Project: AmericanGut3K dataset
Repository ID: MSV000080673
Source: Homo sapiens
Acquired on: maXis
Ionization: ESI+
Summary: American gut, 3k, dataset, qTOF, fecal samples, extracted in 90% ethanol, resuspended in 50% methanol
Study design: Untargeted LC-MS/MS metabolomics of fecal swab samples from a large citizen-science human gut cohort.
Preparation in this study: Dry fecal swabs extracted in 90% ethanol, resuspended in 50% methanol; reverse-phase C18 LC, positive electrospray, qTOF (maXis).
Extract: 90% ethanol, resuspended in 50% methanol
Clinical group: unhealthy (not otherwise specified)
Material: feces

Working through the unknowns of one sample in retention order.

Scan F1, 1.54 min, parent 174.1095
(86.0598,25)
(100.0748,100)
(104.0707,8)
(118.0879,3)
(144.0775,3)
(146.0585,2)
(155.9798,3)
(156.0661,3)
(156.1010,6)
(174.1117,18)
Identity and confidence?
Small ions: 104.0707 C4H10NO2+.

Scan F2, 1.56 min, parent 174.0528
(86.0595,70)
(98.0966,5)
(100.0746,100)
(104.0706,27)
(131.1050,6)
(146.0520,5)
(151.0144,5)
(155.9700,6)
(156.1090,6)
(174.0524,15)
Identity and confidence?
Best ion formula, uncertain: C8H9NNaO2+. Another ion of the same compound would help confirm this.

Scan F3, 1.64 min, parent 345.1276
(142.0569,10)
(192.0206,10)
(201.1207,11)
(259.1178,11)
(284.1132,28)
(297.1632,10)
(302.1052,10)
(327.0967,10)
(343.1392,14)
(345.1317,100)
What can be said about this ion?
Best ion formula, uncertain: C17H22NaO6+. A better scan would help confirm this.

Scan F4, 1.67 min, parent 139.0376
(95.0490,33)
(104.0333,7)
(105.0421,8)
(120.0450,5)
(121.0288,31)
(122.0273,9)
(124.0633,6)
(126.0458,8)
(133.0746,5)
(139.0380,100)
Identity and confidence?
[M+H]+ of C7H6O3, probably 4-Hydroxybenzoic acid, O=C(O)c1ccc(O)cc1. Class: Benzene and substituted derivatives. Estimated probability 0.75.
Peak formulas, by exact mass: 95.0490 C6H7O+ | 121.0288 C7H5O2+ | 139.0380 C7H7O3+ precursor
Possible structures for C7H6O3 [M+H]+ (probability): 4-Hydroxybenzoic acid, O=C(O)c1ccc(O)cc1 0.75 | 3-hydroxybenzoic acid, O=C(O)c1cccc(O)c1 0.08 | not listed 0.17

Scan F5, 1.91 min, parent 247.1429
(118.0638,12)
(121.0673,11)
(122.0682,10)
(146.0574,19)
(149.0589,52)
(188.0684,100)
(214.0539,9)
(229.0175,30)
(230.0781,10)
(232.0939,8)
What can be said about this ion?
Best ion formula, uncertain: C14H19N2O2+. Estimated probability 0.84.
Peak formulas, by exact mass: 118.0638 C8H8N+ | 149.0589 C9H9O2+ | 188.0684 C11H10NO2+

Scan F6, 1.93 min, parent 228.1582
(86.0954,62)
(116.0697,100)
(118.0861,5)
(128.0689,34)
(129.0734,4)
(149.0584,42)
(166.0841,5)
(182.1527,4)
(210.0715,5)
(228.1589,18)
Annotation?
Likely formula C12H21NO3 ([M+H]+, ion C12H22NO3+). Estimated probability 0.83.
Peak formulas, by exact mass: 86.0954 C5H12N+ | 116.0697 C5H10NO2+ | 118.0861 C5H12NO2+ | 128.0689 C6H10NO2+ | 166.0841 C9H12NO2+ | 228.1589 C12H22NO3+ precursor

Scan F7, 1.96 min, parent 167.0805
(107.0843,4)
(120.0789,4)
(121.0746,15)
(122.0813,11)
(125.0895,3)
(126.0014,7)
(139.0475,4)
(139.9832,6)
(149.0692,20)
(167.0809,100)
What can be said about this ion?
Precursor loses H2O to 149.0692, CH2O2 to 121.0746.

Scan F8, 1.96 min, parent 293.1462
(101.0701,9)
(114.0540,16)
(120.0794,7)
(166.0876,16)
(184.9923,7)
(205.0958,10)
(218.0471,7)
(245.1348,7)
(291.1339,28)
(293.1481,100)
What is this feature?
Small ions: 101.0701 C4H9N2O+.

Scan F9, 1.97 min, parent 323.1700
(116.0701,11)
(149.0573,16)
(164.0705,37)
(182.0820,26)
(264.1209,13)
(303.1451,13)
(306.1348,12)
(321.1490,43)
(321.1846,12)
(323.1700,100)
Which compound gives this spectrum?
Small ions: 116.0701 C5H10NO2+.

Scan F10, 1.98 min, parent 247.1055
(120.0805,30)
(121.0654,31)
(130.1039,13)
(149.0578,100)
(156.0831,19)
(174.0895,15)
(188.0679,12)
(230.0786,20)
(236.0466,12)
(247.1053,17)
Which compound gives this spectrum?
Likely formula C13H14N2O3 ([M+H]+, ion C13H15N2O3+). A better scan would help confirm this. Estimated probability 0.71.
Peak formulas, by exact mass: 120.0805 C8H10N+ | 121.0654 C8H9O+ | 149.0578 C9H9O2+ | 174.0895 C11H12NO+ | 230.0786 C13H12NO3+ | 247.1053 C13H15N2O3+ precursor

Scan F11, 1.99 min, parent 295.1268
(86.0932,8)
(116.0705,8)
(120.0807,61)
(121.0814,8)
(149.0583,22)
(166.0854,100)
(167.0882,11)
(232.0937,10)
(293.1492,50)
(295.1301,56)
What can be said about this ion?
[M+H]+ of C14H18N2O5; best candidate, uncertain: Glutamylphenylalanine, NC(CCC(=O)NC(Cc1ccccc1)C(=O)O)C(=O)O. Class: Carboxylic acids and derivatives. Estimated probability 0.56.
Peak formulas, by exact mass: 116.0705 C5H10NO2+ | 120.0807 C8H10N+ | 149.0583 C9H9O2+ | 166.0854 C9H12NO2+ | 232.0937 C13H14NO3+ | 295.1301 C14H19N2O5+ precursor
Possible structures for C14H18N2O5 [M+H]+ (probability): Glutamylphenylalanine, NC(CCC(=O)NC(Cc1ccccc1)C(=O)O)C(=O)O 0.56 | COC(=O)NCCC(=O)NC(Cc1ccccc1)C(=O)O 0.04 | CC(=O)NC(CO)C(=O)NC(Cc1ccccc1)C(=O)O 0.04 | not listed 0.36

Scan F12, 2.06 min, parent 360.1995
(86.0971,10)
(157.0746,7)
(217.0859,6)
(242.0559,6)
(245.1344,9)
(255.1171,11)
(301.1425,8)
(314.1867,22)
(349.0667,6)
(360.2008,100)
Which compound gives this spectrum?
Small ions: 86.0971 C5H12N+. Commonly read as 86.0971 (leucine or isoleucine immonium), though other structures fit.

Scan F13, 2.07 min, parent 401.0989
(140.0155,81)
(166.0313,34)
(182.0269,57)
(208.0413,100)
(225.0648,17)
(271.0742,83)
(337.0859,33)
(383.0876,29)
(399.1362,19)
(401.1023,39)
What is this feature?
Best ion formula, uncertain: C19H17N2O8+. A better scan would help confirm this.

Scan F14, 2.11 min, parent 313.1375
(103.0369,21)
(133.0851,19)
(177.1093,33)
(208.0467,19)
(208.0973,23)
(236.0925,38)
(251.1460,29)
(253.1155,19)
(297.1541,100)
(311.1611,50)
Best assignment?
Best ion formula, uncertain: C14H21N2O6+. A better scan would help confirm this.

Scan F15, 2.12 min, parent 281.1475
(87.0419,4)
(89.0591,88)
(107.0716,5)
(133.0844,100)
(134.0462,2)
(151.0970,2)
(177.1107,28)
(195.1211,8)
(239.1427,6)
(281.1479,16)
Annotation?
Best ion formula, uncertain: C14H21N2O4+. Estimated probability 0.68.

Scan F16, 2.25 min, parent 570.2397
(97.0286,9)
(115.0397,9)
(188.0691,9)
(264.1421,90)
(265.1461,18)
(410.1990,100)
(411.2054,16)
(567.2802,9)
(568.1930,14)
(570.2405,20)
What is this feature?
Candidate ion formulas, none certain: C23H40NO15+, score 0.19.

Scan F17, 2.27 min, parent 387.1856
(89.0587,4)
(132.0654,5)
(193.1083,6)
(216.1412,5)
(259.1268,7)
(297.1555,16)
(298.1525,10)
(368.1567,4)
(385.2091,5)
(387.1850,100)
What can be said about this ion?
Best ion formula, uncertain: C16H27N4O7+. A better scan would help confirm this. Estimated probability 0.74.
Peak formulas, by exact mass: 89.0587 C4H9O2+ | 132.0654 C5H10NO3+ | 193.1083 C9H13N4O+ | 259.1268 C11H19N2O5+ | 387.1850 C16H27N4O7+ precursor

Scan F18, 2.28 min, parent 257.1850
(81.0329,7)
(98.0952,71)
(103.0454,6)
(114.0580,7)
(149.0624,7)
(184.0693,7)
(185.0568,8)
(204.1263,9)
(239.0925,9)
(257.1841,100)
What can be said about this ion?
Best ion formula, uncertain: C13H25N2O3+. Estimated probability 0.66.
Peak formulas, by exact mass: 81.0329 C5H5O+ | 98.0952 C6H12N+ | 257.1841 C13H25N2O3+ precursor

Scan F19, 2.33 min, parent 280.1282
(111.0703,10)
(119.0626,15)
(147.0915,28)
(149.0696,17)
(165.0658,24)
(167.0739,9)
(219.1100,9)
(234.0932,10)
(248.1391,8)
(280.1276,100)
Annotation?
Composition C13H18N3O4+; not identified further. A better scan would help confirm this.

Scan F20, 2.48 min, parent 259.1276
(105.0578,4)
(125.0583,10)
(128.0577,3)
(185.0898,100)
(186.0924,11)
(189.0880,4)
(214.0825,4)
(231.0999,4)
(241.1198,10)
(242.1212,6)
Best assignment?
Candidate ion formulas, none certain: C11H19N2O5+, score 0.63. If right, neutral C11H18N2O5, [M+H]+. Assuming C11H19N2O5+: assigned ions: 185.0898 C8H13N2O3+, 125.0583 C7H9O2+.

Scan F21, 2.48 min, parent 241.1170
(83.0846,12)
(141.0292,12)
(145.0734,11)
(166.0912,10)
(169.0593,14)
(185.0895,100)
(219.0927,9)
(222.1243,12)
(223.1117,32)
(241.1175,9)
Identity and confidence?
Small ions: 83.0846 C6H11+.

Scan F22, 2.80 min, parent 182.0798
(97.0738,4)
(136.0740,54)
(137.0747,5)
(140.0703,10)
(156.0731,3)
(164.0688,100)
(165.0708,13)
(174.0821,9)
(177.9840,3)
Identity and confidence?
Likely formula C9H11NO3 ([M+H]+, ion C9H12NO3+). Estimated probability 0.85.
Peak formulas, by exact mass: 136.0740 C8H10NO+ | 140.0703 C7H10NO2+ | 164.0688 C9H10NO2+
Possible structures for C9H11NO3 [M+H]+ (probability): Tyrosine, NC(Cc1ccc(O)cc1)C(=O)O 0.13 | not listed 0.87

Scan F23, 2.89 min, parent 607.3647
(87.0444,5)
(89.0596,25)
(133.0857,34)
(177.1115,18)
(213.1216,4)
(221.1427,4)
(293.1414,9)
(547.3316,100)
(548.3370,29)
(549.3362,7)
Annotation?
Small ions: 89.0596 C4H9O2+, 87.0444 C4H7O2+. Commonly read as 89.0596 (polyethylene glycol unit), though other structures fit.

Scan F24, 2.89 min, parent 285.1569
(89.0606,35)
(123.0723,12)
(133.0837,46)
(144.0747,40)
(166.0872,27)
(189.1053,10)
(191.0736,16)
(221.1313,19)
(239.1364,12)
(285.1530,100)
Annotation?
Small ions: 89.0606 C4H9O2+. Commonly read as 89.0606 (polyethylene glycol unit), though other structures fit.

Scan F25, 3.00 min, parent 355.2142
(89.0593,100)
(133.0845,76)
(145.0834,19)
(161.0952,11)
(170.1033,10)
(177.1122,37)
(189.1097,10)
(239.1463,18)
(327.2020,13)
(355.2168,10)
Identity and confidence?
Small ions: 89.0593 C4H9O2+. Commonly read as 89.0593 (polyethylene glycol unit), though other structures fit.

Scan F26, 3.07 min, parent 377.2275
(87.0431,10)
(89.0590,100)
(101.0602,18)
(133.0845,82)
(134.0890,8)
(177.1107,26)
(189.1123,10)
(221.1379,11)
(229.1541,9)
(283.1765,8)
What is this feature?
Candidate ion formulas, none certain: C17H33N2O7+, score 0.71. Assuming C17H33N2O7+: main product ions: 229.1541 C11H21N2O3+, 221.1379 C10H21O5+, 189.1123 C9H17O4+, 177.1107 C8H17O4+, 133.0845 C6H13O3+, 101.0602 C5H9O2+, 89.0590 C4H9O2+, 87.0431 C4H7O2+.

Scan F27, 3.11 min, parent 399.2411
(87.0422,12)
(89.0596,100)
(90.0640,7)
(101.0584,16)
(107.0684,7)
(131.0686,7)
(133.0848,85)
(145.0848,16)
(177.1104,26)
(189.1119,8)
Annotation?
Small ions: 107.0684 C4H11O3+, 89.0596 C4H9O2+, 87.0422 C4H7O2+. Commonly read as 89.0596 (polyethylene glycol unit), though other structures fit.

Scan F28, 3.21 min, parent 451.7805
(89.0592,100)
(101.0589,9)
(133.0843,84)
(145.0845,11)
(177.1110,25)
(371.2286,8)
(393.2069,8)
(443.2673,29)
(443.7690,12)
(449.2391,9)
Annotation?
Small ions: 89.0592 C4H9O2+. Commonly read as 89.0592 (polyethylene glycol unit), though other structures fit.

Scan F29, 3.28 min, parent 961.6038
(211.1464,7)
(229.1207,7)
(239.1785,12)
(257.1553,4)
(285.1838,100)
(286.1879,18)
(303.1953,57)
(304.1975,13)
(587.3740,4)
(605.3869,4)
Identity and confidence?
[M+NH4]+ of C42H86O22; best candidate, uncertain: OCCOCCOCCOCCOCCOCCOCCOCCOCCOCCOCCOCCOCCOCCOCCOCCOCCOCCOCCOCCOCCO. What was isolated is the M+1 isotope of that ion. Estimated probability 0.52.

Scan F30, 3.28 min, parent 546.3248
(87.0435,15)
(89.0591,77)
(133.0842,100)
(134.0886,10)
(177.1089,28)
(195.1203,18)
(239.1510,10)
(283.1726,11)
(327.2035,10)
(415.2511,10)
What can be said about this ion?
Best ion formula, uncertain: C27H48NO10+. Estimated probability 0.53.
Peak formulas, by exact mass: 87.0435 C4H7O2+ | 89.0591 C4H9O2+ | 133.0842 C6H13O3+ | 195.1203 C8H19O5+ | 283.1726 C12H27O7+ | 415.2511 C18H39O10+

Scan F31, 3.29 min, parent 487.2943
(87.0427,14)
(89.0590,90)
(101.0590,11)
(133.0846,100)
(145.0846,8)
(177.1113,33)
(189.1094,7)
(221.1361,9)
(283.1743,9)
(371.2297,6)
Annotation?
Small ions: 89.0590 C4H9O2+, 87.0427 C4H7O2+. Commonly read as 89.0590 (polyethylene glycol unit), though other structures fit.

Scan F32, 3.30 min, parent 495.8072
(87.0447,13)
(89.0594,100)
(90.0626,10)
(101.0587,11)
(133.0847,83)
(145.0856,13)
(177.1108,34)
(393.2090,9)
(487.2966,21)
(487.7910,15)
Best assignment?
Small ions: 89.0594 C4H9O2+, 87.0447 C4H7O2+. Commonly read as 89.0594 (polyethylene glycol unit), though other structures fit.

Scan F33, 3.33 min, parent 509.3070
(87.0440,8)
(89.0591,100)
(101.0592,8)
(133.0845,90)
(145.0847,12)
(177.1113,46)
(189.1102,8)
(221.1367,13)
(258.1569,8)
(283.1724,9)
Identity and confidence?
Small ions: 89.0591 C4H9O2+, 87.0440 C4H7O2+. Commonly read as 89.0591 (polyethylene glycol unit), though other structures fit.

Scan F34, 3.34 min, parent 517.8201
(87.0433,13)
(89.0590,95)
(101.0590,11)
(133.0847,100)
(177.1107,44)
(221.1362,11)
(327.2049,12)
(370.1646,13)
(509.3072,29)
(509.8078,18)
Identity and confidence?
Small ions: 89.0590 C4H9O2+, 87.0433 C4H7O2+. Commonly read as 89.0590 (polyethylene glycol unit), though other structures fit.
